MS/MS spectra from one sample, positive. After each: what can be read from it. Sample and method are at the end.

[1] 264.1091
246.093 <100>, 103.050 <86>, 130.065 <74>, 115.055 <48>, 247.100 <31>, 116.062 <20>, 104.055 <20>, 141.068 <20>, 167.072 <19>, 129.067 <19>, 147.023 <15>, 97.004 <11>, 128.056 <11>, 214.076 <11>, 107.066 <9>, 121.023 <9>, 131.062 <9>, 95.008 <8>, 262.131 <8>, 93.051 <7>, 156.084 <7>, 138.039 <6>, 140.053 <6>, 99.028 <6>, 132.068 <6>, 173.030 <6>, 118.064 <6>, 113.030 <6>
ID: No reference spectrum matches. No confident formula. Small ions: 130.065 C9H8N+, 118.064 C8H8N+. Commonly read as 130.065 (indole methylene), though other structures fit. Observed at 10.6 min.

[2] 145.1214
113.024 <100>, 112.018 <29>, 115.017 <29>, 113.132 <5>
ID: Tentative composition C8H17O2+. Some main peaks are unassigned, so the spectrum may be mixed. Observed at 10.8 min.

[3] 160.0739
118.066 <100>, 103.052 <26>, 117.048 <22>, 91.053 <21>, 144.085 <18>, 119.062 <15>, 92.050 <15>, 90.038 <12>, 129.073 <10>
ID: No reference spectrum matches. No confident formula. Small ions: 118.066 C8H8N+, 92.050 C6H6N+. Observed at 10.6 min.

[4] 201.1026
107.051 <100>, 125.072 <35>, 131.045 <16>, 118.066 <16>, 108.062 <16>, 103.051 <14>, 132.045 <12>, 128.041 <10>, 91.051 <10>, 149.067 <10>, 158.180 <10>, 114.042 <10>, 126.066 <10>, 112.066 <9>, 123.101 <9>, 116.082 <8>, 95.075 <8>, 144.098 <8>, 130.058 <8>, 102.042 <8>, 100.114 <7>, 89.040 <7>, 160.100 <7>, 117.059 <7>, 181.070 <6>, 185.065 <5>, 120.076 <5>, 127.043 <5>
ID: Tentative composition C12H13N2O+. The call may need more than this one scan. Some main peaks are unassigned, so the spectrum may be mixed. Observed at 9.9 min.

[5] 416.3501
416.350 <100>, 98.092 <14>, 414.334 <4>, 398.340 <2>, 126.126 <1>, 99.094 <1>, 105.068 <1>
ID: Ion C27H46NO2+, likely [M+H]+ of C27H45NO2; structure open. Observed at 11.0 min.

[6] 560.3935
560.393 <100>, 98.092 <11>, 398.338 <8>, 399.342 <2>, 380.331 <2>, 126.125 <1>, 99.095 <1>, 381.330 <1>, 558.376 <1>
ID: Tentative composition C33H54NO6+. Observed at 10.6 min.

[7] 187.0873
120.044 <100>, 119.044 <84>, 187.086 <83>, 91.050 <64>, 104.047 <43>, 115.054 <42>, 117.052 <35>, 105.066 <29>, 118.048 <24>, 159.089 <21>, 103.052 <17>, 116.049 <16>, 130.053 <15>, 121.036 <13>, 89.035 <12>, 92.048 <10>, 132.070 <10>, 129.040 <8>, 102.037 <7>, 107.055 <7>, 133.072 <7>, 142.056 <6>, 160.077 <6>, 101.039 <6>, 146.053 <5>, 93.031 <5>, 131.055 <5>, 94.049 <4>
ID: Tentative composition C11H11N2O+. The call may need more than this one scan. Some main peaks are unassigned, so the spectrum may be mixed. Observed at 10.4 min.

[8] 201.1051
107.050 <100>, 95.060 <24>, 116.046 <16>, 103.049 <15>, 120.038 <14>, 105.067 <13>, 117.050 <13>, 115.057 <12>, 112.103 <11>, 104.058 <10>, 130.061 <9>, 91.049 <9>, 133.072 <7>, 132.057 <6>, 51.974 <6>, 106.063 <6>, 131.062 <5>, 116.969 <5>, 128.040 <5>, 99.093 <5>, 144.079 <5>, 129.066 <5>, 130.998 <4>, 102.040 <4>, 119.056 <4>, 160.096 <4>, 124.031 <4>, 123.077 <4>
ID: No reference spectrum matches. No confident formula. Small ions: 95.060 C5H7N2+. Observed at 10.1 min.

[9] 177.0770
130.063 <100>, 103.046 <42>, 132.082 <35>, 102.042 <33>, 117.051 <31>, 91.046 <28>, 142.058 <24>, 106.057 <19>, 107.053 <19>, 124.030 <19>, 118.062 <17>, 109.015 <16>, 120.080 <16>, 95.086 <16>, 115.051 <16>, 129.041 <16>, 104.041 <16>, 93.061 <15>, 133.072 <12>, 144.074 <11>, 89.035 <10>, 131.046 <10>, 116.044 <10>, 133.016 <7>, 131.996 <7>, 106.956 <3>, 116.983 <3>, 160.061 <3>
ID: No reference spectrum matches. No confident formula. Losses from the precursor: C5H8 to 109.015. Small ions: 120.080 C8H10N+, 95.086 C7H11+. Commonly read as 120.080 (phenylalanine immonium), though other structures fit. Observed at 10.7 min.

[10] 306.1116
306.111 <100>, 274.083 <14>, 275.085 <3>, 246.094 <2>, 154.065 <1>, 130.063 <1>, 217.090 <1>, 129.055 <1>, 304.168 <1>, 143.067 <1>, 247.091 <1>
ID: Tentative composition C19H16NO3+. (p = 0.51). Observed at 11.1 min.
Assigned peaks: m/z 129.055 C6H9O3+; m/z 154.065 C11H8N+; m/z 274.083 C18H12NO2+ loss of CH4O; m/z 306.111 C19H16NO3+ (precursor)

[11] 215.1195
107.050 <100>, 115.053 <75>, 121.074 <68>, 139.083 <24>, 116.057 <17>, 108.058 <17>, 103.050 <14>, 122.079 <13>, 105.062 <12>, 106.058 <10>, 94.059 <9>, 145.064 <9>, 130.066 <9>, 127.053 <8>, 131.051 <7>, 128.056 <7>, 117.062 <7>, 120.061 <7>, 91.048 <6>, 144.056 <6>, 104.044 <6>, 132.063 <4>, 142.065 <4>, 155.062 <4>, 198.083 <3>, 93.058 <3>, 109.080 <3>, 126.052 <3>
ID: Tentative composition C13H15N2O+. The call may need more than this one scan. Observed at 10.7 min.

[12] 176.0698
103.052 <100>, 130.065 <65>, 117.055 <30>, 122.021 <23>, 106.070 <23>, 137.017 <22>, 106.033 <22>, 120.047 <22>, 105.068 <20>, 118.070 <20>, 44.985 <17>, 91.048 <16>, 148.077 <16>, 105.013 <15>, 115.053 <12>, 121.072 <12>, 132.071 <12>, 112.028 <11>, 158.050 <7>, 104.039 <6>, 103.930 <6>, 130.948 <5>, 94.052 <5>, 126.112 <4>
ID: Ion C10H10NO2+, likely [M+H]+ of C10H9NO2; structure open. Some main peaks are unassigned, so the spectrum may be mixed. Observed at 10.0 min.

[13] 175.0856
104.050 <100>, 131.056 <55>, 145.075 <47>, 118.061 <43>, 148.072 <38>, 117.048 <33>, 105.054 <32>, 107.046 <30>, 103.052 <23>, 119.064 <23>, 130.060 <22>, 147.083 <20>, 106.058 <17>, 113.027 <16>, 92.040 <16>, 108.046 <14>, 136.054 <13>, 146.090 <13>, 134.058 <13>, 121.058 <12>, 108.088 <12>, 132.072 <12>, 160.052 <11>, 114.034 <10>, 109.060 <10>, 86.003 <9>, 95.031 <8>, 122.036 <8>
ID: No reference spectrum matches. No confident formula. Losses from the precursor: CH2O to 145.075. Small ions: 104.050 C7H6N+. Observed at 10.8 min.

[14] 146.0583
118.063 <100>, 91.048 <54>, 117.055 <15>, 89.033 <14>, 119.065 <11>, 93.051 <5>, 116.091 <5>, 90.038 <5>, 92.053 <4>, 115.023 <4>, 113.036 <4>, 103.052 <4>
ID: Tentative composition C7H9NNaO+. The call may need more than this one scan. (p = 0.62). Observed at 9.9 min.
Assigned peaks: m/z 118.063 C6H9NNa+ loss of CO

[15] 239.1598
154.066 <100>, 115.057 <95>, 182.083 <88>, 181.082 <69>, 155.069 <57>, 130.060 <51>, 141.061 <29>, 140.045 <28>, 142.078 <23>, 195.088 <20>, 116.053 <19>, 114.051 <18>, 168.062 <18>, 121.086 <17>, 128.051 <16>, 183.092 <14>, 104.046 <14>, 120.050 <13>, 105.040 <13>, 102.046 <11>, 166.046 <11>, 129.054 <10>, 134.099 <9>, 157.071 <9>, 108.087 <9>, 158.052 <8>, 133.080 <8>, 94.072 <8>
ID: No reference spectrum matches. No confident formula. Small ions: 121.086 C5H13O3+. Observed at 11.3 min.

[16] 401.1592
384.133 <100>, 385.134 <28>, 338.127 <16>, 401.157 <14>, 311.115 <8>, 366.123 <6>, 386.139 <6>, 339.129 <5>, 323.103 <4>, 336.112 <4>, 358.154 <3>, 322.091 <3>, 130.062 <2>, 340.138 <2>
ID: Tentative composition C23H21N4O3+. (p = 0.61). Observed at 10.0 min.
Assigned peaks: m/z 311.115 C21H15N2O+ loss of C2H6N2O2; m/z 338.127 C22H16N3O+ loss of CH5NO2; m/z 366.123 C23H16N3O2+ loss of H2O + NH3; m/z 384.133 C23H18N3O3+ loss of NH3; m/z 401.157 C23H21N4O3+ (precursor)

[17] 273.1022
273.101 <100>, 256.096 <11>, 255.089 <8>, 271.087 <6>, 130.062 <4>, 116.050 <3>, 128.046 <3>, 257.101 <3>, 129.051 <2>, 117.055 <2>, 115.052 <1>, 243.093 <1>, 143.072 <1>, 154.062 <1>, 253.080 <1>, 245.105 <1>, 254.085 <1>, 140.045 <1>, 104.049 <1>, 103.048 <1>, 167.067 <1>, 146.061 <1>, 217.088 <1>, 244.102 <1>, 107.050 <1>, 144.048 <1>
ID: Tentative composition C18H13N2O+. The call may need more than this one scan. Observed at 11.1 min.

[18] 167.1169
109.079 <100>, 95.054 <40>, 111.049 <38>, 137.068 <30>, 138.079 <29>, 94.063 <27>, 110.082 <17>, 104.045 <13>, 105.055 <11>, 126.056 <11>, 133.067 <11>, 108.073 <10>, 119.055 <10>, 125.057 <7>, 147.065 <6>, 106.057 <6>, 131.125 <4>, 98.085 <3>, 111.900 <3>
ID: Tentative composition C9H15N2O+. This scan alone may not settle the call. Some main peaks are unassigned, so the spectrum may be mixed. Observed at 10.8 min.

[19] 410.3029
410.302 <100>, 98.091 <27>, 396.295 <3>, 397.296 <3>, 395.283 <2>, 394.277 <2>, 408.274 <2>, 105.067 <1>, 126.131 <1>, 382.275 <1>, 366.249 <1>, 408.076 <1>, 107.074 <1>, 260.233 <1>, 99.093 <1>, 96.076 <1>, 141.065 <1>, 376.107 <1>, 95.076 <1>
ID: Ion C27H40NO2+, likely [M+H]+ of C27H39NO2; structure open. Observed at 11.8 min.

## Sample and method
Organism: Bacteria (unidentified marine isolate)
MS platform: micrOTOF-Q II
Study design: Marine bacteria isolates were grown in A1 liquid medium and extracted with ethyl acetate for molecular networking. Isolates are annotated with insecticidal and cytotoxic activity and origin.
This injection: insecticidal activity class: C; extract: ethyl acetate; material: bacterial culture extract; method: C18 reverse phase, ESI positive, micrOTOF-Q II; medium: A1 liquid medium
Study: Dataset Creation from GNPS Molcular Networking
